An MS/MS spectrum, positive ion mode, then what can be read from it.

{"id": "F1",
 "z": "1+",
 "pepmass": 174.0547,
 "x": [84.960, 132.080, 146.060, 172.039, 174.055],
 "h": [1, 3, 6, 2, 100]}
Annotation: Tentative composition C10H8NO2+. Estimated probability 0.62. Observed at 1.9 min.
Peak assignments: 146.060 = C9H8NO+; 174.055 = precursor

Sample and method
Organism or sample type: Mus musculus
MS platform: Q Exactive
Preparation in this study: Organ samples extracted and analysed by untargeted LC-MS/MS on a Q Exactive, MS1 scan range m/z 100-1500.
Sample: sex: female; material: blood
Project: ABX 3D Mouse Plates 22-28
Accession: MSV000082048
